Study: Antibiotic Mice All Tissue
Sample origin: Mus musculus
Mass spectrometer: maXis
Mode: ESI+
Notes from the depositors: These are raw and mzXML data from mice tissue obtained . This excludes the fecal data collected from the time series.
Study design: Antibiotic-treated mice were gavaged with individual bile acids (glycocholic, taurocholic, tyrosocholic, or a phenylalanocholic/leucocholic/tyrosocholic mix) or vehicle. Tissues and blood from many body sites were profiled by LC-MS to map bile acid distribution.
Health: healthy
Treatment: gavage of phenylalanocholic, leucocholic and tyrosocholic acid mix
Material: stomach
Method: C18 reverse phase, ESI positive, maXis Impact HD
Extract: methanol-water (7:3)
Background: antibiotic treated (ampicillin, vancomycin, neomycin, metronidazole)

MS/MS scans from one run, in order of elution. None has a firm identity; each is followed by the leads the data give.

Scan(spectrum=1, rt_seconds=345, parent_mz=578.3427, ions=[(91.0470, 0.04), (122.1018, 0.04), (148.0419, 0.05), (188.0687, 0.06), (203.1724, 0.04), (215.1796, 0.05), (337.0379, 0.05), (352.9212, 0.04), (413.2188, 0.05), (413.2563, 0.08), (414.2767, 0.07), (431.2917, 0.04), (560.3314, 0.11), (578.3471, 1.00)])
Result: Tentatively Phe-CA, CC(CCC(=O)NC(Cc1ccccc1)C(=O)O)C1CCC2C3C(O)CC4CC(O)CCC4(C)C3CC(O)C12C or a related isomer (C33H49NO6, [M+Na]+). This ion alone may not settle the call.
Assigned peaks: m/z 188.0687 C9H11NNaO2+; m/z 215.1796 C16H23+; m/z 413.2188 C24H31NO5+•; m/z 413.2563 C25H35NO4+•; m/z 414.2767 C27H37NNaO+; m/z 560.3314 C33H47NNaO5+; m/z 578.3471 C33H49NNaO6+ precursor

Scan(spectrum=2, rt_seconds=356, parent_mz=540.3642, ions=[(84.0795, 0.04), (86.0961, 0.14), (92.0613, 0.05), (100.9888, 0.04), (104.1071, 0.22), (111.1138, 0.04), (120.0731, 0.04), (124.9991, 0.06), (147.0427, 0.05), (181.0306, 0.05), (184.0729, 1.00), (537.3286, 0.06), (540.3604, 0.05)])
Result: Likely formula C26H54NO8P ([M+H]+, ion C26H55NO8P+). Likely class: Glycerophospholipids.
Assigned peaks: m/z 86.0961 C5H12N+; m/z 104.1071 C5H14NO+; m/z 124.9991 C2H6O4P+; m/z 184.0729 C5H15NO4P+; m/z 540.3604 C26H55NO8P+ precursor

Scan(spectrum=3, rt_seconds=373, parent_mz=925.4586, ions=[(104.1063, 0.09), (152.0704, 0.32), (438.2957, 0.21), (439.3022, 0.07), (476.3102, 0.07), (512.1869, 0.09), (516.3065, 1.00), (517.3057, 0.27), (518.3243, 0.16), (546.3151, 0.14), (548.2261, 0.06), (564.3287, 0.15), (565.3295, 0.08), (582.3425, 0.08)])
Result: Fragments with one fitting formula: 152.0704 C8H10NO2+, 104.1063 C5H14NO+.

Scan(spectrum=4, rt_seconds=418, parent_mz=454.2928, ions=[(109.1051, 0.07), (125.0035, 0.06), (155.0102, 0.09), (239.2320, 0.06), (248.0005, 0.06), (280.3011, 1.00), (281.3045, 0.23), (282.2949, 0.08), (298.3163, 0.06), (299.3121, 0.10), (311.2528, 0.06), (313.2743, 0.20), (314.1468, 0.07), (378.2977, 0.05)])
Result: Best ion formula, uncertain: C21H45NO7P+.

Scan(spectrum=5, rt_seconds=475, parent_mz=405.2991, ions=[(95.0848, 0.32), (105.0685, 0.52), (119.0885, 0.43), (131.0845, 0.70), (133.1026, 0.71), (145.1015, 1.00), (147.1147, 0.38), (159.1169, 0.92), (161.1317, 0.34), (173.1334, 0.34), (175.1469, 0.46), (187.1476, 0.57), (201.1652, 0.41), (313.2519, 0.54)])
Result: Likely formula C25H40O4 ([M+H]+, ion C25H41O4+). Likely class: Glycerolipids.
Assigned peaks: m/z 95.0848 C7H11+; m/z 131.0845 C10H11+; m/z 145.1015 C11H13+; m/z 159.1169 C12H15+; m/z 161.1317 C12H17+; m/z 175.1469 C13H19+; m/z 187.1476 C14H19+; m/z 313.2519 C22H33O+

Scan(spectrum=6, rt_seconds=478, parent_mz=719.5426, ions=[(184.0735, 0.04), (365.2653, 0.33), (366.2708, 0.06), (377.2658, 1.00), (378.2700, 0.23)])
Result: No annotation.

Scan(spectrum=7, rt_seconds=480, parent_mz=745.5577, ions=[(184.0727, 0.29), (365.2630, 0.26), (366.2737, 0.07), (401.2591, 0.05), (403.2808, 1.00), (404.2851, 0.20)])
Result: Best ion formula, uncertain: C41H79NO8P+. The selected precursor is its M+1 isotope peak.

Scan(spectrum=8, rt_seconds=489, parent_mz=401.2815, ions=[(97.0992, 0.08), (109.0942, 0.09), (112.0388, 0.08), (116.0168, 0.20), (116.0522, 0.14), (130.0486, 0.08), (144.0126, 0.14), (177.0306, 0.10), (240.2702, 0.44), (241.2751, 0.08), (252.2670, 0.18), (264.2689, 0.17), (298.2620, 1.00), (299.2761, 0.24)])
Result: Best ion formula, uncertain: C21H41N2O3S+. This scan alone may not settle the call.
Candidates for C21H40N2O3S [M+H]+, with the chance of each: 0.12 CCCCCCCCCCCCCCCC1NC(C(=O)NCC(=O)O)CS1 (in silico); 0.88 none of these
Assigned peaks: m/z 112.0388 C5H6NO2+; m/z 116.0168 C4H6NOS+; m/z 116.0522 C5H10NS+; m/z 130.0486 C5H8NO3+; m/z 252.2670 C17H34N+; m/z 264.2689 C18H34N+; m/z 299.2761 C19H39S+
